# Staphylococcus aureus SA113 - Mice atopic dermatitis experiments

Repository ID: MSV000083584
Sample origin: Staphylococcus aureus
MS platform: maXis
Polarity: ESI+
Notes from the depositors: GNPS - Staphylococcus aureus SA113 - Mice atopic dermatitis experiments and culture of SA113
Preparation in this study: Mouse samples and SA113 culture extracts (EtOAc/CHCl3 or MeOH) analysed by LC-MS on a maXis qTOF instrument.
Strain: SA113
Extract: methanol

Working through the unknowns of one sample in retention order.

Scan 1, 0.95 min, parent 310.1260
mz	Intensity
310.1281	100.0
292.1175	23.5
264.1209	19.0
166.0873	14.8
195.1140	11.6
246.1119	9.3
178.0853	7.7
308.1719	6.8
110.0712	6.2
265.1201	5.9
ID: Ion formula probably C15H20NO6+.

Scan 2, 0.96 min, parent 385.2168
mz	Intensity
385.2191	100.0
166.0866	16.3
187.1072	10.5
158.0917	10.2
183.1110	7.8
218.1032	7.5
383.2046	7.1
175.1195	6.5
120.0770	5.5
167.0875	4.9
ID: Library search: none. No formula scored well.

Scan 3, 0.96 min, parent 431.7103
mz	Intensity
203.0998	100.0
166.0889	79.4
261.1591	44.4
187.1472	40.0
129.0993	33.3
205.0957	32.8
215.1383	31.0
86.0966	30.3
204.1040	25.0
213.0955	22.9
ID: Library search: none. No formula scored well. Low-mass fragments fit 86.0966 C5H12N+.

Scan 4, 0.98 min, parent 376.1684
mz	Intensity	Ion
358.1586	100.0	C15H24N3O7+ (loss of H2O)
376.1719	93.3	C15H26N3O8+ (precursor)
259.0941	86.1	C10H15N2O6+
118.0876	62.5	C5H12NO2+
241.0833	61.5	C10H13N2O5+
231.0966	53.0	C9H15N2O5+
86.0961	50.7	C5H12N+
215.1394	38.1	C10H19N2O3+
229.1180	31.8	C10H17N2O4+
258.1438	31.7	C11H20N3O4+
ID: C15H26N3O8+; most likely C15H25N3O8 as [M+H]+. No structure assigned.
Structure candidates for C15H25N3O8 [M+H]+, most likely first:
  Glu-Glu-Val, CC(C)C(NC(=O)C(CCC(=O)O)NC(=O)C(N)CCC(=O)O)C(=O)O: 0.21
  not listed: 0.79

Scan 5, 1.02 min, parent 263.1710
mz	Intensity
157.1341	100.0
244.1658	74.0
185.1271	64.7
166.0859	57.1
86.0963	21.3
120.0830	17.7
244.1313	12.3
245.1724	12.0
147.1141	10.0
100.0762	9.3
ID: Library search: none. No formula scored well. Mass differences fit C6H6 to 185.1271. Low-mass fragments fit 86.0963 C5H12N+.

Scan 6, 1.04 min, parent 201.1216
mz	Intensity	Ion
201.1234	100.0	C9H17N2O3+ (precursor)
173.1298	26.0	C8H17N2O2+ (loss of CO)
128.1080	3.0	C7H14NO+ (loss of C2H3NO2)
185.1215	2.6
183.1154	2.4
156.1403	2.4
199.1076	2.4
136.0973	1.8	C5H14NO3+ (loss of C4H3N)
164.0843	1.6
177.1079	1.5
ID: Ion formula probably C9H17N2O3+.
Structure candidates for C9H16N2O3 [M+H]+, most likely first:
  CC(C)CC1N=C(O)C(CO)N=C1O: 0.14
  Cyclo-(Ile-Ser), CCC(C)C1NC(=O)C(CO)NC1=O: 0.03
  not listed: 0.83

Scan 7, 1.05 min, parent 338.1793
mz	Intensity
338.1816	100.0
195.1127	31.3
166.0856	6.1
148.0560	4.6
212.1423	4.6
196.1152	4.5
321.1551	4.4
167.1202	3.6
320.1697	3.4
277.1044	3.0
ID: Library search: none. No formula scored well. Mass differences fit NH3 to 321.1551, H2O to 320.1697.

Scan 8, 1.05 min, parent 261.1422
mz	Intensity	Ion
243.1334	100.0	C11H19N2O4+ (loss of H2O)
261.1449	43.8	C11H21N2O5+ (precursor)
157.1320	28.5
244.1661	23.3
197.1290	22.4	C10H17N2O2+ (loss of CH2O2 + H2O)
185.1276	14.3	C9H17N2O2+ (loss of C2H4O3)
132.1037	11.0	C6H14NO2+
86.0976	8.3	C5H12N+
244.1307	7.5
215.1395	5.0	C10H19N2O3+ (loss of CH2O2)
ID: Ion formula probably C11H21N2O5+.

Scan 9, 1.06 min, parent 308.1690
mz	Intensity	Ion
308.1715	100.0	C14H22N5O3+ (precursor)
195.1131	18.7	C10H15N2O2+
167.1193	4.5	C9H15N2O+
196.1145	3.9
166.0970	2.2	C8H12N3O+
194.1273	1.1	C10H16N3O+
239.1155	0.9	C10H15N4O3+ (loss of C4H7N)
104.0525	0.9
168.1219	0.9
178.0905	0.9
ID: C14H22N5O3+; most likely C14H21N5O3 as [M+H]+. No structure assigned.

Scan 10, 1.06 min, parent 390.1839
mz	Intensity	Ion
166.0866	100.0	C9H12NO2+
390.1890	95.1	C16H28N3O8+ (precursor)
243.1351	75.5	C11H19N2O4+
148.0602	75.4	C5H10NO4+
227.1023	72.6	C10H15N2O4+
215.1384	50.1	C10H19N2O3+
372.1772	46.3	C16H26N3O7+ (loss of H2O)
197.1271	29.7	C10H17N2O2+
261.1450	18.8	C11H21N2O5+
120.0798	17.6	C8H10N+
ID: Ion formula probably C16H28N3O8+.

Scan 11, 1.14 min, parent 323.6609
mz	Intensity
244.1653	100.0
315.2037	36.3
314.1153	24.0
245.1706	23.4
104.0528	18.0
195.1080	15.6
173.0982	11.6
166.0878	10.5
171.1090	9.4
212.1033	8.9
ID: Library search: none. No formula scored well.

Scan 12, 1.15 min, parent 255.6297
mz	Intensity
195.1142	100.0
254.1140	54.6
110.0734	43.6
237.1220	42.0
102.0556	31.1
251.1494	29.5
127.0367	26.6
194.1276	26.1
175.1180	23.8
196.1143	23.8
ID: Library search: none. No formula scored well.

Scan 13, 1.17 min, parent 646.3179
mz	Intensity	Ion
646.3231	100.0
244.1643	58.0
201.0887	19.7
332.1283	16.4
315.2015	11.6
245.1696	11.0
173.0923	8.5	C7H13N2O3+
314.1167	6.9
226.1547	6.7	C11H20N3O2+
104.0546	5.3	C4H10NS+
ID: [M+H]+ of C27H47N7O9S; a weak lead is CSCCC(NC(=O)C(C)NC(=O)C(N)CCC(=O)O)C(=O)NC(C)C(=O)N1CCCC1C(=O)NC(CCCCN)C(=O)O or something close to it.
Structure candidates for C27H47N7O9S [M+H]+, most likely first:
  CSCCC(NC(=O)C(C)NC(=O)C(N)CCC(=O)O)C(=O)NC(C)C(=O)N1CCCC1C(=O)NC(CCCCN)C(=O)O: 0.69
  not listed: 0.31

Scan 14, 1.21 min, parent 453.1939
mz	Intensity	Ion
227.1032	100.0	C10H15N2O4+
209.0924	41.0	C10H13N2O3+
228.1333	22.7	C10H18N3O3+
211.1089	18.5	C10H15N2O3+
228.1073	12.2
181.0981	8.2	C9H13N2O2+
229.1568	3.6
229.1079	2.6
210.0990	2.5
169.0986	2.2
ID: Ion formula probably C20H29N4O8+. A better scan would help confirm this.

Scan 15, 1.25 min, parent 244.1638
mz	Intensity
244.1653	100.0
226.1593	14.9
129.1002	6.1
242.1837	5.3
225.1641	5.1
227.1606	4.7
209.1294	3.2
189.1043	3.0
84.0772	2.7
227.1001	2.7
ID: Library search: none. No formula scored well. Mass differences fit H2O + NH3 to 209.1294.
